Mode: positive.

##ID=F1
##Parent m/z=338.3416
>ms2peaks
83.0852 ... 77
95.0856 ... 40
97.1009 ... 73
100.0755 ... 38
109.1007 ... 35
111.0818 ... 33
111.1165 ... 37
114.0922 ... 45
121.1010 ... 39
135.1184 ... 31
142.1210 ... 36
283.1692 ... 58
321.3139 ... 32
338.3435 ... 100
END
Likely the lipid FA 22:1 amide (C22H43NO, [M+H]+). Confidence 0.83. Observed at 629 s.
Assigned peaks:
83.0852 C6H11+
95.0856 C7H11+
97.1009 C7H13+
100.0755 C5H10NO+
109.1007 C8H13+
111.1165 C8H15+
114.0922 C6H12NO+
121.1010 C9H13+
321.3139 C22H41O+ (loss of NH3)
338.3435 precursor

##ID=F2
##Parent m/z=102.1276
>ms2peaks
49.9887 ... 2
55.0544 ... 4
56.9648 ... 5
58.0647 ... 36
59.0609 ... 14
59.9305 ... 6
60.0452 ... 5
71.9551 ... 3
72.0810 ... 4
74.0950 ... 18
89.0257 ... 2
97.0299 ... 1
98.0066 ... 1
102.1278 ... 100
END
Composition C6H16N+; not identified further. A better scan would help confirm this. Observed at 633 s.

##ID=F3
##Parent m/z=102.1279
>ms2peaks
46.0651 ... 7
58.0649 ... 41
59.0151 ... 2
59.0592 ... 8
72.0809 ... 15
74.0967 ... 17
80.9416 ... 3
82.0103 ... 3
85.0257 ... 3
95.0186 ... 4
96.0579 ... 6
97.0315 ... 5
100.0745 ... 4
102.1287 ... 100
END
[M+H]+ of C6H15N; best candidate, uncertain: Triethylamine, CCN(CC)CC. Likely class: Organonitrogen compounds. A better scan would help confirm this. Confidence 0.61. Observed at 634 s.
Candidates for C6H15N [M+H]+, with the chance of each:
Triethylamine, CCN(CC)CC 61%
something else 39%
Assigned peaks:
46.0651 C2H8N+ (loss of C4H8)
58.0649 C3H8N+ (loss of C3H8)
72.0809 C4H10N+ (loss of C2H6)
74.0967 C4H12N+ (loss of C2H4)
102.1287 precursor

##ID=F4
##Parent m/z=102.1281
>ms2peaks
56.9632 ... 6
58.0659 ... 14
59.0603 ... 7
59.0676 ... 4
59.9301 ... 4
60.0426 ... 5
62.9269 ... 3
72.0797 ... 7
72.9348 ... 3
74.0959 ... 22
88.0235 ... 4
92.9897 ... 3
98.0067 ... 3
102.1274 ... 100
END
Tentative composition C6H16N+. Observed at 635 s.

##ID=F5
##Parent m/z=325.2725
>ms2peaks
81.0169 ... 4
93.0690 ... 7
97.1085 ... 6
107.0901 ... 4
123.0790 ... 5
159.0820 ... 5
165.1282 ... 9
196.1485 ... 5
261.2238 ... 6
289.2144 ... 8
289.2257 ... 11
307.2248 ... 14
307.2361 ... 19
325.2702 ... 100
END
Not annotated. Observed at 635 s.

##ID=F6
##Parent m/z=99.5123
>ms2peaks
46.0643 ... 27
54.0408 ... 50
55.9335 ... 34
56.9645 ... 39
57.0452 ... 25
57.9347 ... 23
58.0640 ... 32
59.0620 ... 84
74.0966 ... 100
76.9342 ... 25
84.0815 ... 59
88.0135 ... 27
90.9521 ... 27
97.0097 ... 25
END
Not annotated. Observed at 637 s.

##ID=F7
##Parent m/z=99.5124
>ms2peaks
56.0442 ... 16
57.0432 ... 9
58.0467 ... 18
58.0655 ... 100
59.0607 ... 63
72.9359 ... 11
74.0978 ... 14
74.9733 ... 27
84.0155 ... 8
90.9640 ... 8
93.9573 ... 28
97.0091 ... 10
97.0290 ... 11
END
No annotation. Observed at 639 s.

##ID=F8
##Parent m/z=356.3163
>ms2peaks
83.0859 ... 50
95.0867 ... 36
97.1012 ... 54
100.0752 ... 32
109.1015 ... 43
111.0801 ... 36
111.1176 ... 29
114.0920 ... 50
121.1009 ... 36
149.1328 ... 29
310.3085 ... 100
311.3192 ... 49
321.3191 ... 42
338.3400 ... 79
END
Tentative composition C21H42NO3+. Confidence 0.74. Observed at 640 s.
Assigned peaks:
83.0859 C6H11+
97.1012 C7H13+
100.0752 C5H10NO+
109.1015 C8H13+
111.0801 C7H11O+
111.1176 C8H15+
114.0920 C6H12NO+
121.1009 C9H13+
149.1328 C11H17+

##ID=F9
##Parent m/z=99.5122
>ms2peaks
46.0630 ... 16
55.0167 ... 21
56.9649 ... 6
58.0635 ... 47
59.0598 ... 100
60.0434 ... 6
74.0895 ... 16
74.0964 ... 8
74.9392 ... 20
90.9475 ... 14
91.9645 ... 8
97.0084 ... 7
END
No confident match or formula. Observed at 640 s.

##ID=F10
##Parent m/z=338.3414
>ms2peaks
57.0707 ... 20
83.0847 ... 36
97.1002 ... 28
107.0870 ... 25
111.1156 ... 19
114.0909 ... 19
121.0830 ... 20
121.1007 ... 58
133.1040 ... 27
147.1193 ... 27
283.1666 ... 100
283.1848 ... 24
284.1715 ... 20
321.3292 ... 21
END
Tentative composition C22H44NO+. Some main peaks are unassigned, so the spectrum may be mixed. Observed at 640 s.

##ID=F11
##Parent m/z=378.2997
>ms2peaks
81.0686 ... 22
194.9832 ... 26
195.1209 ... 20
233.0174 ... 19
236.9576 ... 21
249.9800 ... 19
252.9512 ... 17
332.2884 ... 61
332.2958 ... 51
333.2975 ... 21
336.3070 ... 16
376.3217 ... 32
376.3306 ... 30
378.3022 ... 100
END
Tentative composition C23H40NO3+. Some main peaks are unassigned, so the spectrum may be mixed. Observed at 641 s.

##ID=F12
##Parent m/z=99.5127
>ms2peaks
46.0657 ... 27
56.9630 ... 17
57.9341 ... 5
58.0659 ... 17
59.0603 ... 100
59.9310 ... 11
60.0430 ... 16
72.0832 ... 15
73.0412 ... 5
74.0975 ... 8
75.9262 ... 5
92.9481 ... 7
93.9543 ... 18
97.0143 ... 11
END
No confident match or formula. Observed at 641 s.

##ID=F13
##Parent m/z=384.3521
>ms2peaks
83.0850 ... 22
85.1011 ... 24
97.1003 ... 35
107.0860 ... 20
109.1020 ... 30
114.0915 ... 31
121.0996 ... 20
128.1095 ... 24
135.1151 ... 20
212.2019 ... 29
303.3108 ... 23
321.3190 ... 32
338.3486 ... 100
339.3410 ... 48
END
Losses from the precursor: CH2O2 to 338.3486. Observed at 642 s.

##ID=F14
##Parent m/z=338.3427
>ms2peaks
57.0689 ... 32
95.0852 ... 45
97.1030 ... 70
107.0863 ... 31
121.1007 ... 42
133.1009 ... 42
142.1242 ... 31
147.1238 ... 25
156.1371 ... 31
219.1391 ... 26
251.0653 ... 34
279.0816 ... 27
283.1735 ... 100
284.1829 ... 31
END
Tentative composition C22H44NO+. A better scan would help confirm this. Some main peaks are unassigned, so the spectrum may be mixed. Observed at 642 s.

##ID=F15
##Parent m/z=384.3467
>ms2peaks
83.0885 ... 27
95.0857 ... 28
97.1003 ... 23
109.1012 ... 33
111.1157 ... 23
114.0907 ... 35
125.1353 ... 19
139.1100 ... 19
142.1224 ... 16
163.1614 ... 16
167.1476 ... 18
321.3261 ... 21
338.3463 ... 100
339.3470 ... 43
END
Composition C23H46NO3+; not identified further. Observed at 643 s.

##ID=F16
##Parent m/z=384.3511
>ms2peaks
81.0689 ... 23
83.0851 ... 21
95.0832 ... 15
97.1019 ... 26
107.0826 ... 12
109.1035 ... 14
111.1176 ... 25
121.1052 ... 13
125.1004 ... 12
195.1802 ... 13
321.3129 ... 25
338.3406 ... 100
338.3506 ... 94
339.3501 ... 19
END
Unassigned. Observed at 643 s.

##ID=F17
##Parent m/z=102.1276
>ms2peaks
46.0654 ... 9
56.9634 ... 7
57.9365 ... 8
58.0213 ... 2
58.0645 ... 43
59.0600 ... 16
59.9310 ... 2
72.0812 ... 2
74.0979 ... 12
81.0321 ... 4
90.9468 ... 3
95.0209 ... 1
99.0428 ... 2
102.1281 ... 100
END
[M+H]+ of C6H15N; best candidate, uncertain: Triethylamine, CCN(CC)CC. A better scan would help confirm this. Confidence 0.63. Observed at 645 s.
Candidates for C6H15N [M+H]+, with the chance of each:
Triethylamine, CCN(CC)CC 63%
something else 37%
Assigned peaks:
46.0654 C2H8N+ (loss of C4H8)
58.0645 C3H8N+ (loss of C3H8)
72.0812 C4H10N+ (loss of C2H6)
102.1281 precursor

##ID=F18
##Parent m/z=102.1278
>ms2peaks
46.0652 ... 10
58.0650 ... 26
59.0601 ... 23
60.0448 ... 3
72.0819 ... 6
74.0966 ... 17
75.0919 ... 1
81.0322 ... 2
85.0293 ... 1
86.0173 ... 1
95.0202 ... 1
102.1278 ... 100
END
[M+H]+ of C6H15N; best candidate, uncertain: Triethylamine, CCN(CC)CC. A better scan would help confirm this. Confidence 0.63. Observed at 646 s.
Candidates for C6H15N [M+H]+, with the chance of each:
Triethylamine, CCN(CC)CC 63%
something else 37%
Assigned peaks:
46.0652 C2H8N+ (loss of C4H8)
58.0650 C3H8N+ (loss of C3H8)
74.0966 C4H12N+ (loss of C2H4)
102.1278 precursor

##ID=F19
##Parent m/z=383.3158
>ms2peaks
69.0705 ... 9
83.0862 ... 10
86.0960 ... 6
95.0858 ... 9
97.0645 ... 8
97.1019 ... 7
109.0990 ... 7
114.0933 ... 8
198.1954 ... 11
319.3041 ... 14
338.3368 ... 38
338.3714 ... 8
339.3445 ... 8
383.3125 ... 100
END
No confident match or formula. Observed at 647 s.

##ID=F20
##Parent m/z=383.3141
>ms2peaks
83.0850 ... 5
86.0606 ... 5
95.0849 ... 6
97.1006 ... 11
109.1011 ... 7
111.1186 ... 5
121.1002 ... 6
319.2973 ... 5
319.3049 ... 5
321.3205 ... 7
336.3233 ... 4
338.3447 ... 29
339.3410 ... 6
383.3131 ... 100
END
Tentative composition C23H43O4+. Observed at 648 s.

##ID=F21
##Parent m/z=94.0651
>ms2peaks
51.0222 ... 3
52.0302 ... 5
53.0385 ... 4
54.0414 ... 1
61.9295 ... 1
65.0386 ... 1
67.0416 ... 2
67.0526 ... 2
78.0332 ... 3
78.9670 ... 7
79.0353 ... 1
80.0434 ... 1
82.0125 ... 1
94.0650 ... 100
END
Composition C6H8N+; not identified further. Confidence 0.98. Observed at 648 s.
Assigned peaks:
51.0222 C4H3+ (loss of C2H5N)
53.0385 C4H5+ (loss of C2H3N)
65.0386 C5H5+ (loss of CH3N)
78.0332 C5H4N+ (loss of CH4)
94.0650 precursor

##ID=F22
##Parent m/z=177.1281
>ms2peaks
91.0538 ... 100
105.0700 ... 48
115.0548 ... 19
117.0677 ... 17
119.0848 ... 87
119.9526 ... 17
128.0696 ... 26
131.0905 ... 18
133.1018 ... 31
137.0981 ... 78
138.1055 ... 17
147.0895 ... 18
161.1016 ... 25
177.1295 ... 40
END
Composition C12H17O+; not identified further. A better scan would help confirm this. Observed at 650 s.

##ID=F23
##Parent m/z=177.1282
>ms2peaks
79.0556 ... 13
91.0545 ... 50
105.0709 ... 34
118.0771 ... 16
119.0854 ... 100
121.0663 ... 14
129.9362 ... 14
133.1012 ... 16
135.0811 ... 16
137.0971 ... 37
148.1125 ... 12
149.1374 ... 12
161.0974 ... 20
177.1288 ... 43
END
Composition C12H17O+; not identified further. A better scan would help confirm this. Confidence 0.98. Observed at 650 s.
Assigned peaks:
91.0545 C7H7+ (loss of C5H10O)
118.0771 C9H10+•
119.0854 C9H11+ (loss of C3H6O)
133.1012 C10H13+ (loss of C2H4O)
135.0811 C9H11O+ (loss of C3H6)
177.1288 precursor

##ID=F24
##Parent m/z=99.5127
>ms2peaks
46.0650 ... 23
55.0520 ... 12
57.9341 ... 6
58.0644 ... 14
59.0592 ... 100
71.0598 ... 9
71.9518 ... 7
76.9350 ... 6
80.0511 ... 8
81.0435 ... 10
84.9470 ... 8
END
No confident match or formula. Observed at 652 s.

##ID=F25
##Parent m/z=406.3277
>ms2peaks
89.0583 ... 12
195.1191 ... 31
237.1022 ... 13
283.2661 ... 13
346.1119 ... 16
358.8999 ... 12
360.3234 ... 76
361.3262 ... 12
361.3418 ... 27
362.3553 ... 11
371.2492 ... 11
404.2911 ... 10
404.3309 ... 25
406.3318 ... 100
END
Composition C23H45NNaO3+; not identified further. Another ion of the same compound would help confirm this. Observed at 653 s.

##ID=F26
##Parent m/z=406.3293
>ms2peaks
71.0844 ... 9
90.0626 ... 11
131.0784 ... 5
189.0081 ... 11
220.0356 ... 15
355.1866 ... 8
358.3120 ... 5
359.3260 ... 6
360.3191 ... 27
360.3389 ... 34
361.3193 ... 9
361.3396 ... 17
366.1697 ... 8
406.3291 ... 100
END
Tentative composition C25H44NO3+. A better scan would help confirm this. Observed at 654 s.

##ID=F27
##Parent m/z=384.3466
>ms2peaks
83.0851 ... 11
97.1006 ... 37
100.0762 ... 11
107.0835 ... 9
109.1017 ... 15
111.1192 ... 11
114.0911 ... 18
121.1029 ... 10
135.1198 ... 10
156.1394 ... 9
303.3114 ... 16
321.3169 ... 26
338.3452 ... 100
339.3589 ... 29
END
Composition C23H46NO3+; not identified further. Observed at 654 s.

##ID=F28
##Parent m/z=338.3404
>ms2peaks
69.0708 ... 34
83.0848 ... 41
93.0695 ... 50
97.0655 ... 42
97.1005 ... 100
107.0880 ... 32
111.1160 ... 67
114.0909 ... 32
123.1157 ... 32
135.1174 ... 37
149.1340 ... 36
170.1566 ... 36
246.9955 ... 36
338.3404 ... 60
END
A weak lead: FA 22:1 amide, C22H43NO, [M+H]+. Observed at 655 s.

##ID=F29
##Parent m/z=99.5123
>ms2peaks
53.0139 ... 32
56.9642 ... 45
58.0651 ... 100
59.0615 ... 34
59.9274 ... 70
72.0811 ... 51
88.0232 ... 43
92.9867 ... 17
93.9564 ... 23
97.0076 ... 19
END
Unknown. Observed at 656 s.

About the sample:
Mass spectrometer: UHPLC-ESI-MS qTof
Study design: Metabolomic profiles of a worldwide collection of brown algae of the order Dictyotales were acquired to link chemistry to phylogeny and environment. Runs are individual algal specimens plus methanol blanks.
Run type: blank
Title: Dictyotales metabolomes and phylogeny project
